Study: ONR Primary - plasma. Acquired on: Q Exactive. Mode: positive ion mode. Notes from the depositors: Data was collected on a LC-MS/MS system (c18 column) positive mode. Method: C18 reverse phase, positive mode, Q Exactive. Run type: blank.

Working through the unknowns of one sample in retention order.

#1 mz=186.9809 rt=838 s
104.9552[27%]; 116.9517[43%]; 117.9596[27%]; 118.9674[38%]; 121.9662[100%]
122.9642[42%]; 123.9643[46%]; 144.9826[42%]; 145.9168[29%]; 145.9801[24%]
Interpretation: Likely inorganic or metal-containing ion. This scan alone may not settle the call.

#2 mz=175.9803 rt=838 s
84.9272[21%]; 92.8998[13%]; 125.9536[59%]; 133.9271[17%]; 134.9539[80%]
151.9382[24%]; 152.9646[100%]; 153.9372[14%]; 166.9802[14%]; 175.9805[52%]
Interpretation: Likely inorganic or metal-containing ion.

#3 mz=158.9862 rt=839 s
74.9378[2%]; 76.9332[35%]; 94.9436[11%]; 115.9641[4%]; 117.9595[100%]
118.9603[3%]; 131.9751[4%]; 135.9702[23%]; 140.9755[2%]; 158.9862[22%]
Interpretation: Likely inorganic or metal-containing ion.

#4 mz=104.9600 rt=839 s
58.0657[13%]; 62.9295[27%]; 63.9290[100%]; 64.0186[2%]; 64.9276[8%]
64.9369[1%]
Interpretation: Likely inorganic or metal-containing ion.

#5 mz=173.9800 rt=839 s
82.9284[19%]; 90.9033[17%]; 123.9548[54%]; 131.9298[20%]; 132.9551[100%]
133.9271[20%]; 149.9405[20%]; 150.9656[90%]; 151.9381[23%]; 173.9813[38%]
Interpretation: Likely inorganic or metal-containing ion.

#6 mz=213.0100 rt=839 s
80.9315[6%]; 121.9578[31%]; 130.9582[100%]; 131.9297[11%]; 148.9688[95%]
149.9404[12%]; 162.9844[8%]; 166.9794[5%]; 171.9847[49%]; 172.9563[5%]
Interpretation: Likely inorganic or metal-containing ion.

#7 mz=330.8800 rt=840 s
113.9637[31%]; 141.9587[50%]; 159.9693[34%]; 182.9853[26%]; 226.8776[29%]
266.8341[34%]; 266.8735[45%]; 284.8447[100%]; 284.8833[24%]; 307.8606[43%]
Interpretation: Likely inorganic or metal-containing ion.

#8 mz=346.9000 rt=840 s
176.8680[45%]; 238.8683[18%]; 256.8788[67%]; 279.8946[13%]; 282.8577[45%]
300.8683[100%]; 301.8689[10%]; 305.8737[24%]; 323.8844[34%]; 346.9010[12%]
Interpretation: Likely inorganic or metal-containing ion.

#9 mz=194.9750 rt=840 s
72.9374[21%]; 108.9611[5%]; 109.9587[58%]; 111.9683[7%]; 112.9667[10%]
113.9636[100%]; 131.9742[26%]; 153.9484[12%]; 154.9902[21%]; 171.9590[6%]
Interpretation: Likely inorganic or metal-containing ion.

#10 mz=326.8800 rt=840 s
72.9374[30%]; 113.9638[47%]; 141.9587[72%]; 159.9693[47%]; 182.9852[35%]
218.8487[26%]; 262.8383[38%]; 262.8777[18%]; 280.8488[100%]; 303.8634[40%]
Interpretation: Likely inorganic or metal-containing ion.

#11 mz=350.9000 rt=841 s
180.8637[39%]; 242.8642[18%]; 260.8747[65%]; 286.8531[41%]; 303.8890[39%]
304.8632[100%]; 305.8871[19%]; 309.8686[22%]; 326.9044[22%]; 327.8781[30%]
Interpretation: Likely inorganic or metal-containing ion.

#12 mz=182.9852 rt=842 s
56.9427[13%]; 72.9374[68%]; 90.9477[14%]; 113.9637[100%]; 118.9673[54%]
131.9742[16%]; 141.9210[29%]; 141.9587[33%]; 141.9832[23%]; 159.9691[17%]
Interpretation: Likely inorganic or metal-containing ion.

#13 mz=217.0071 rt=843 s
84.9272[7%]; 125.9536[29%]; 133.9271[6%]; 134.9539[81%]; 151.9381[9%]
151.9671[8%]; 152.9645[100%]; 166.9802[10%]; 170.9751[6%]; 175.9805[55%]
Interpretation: Likely inorganic or metal-containing ion.

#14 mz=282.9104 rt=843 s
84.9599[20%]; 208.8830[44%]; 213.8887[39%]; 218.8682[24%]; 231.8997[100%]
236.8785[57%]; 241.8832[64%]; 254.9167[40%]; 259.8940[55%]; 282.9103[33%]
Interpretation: Likely inorganic or metal-containing ion.

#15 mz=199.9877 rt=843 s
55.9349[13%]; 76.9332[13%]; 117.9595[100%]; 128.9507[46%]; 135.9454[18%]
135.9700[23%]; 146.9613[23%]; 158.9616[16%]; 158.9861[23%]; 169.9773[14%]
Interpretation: Likely inorganic or metal-containing ion.
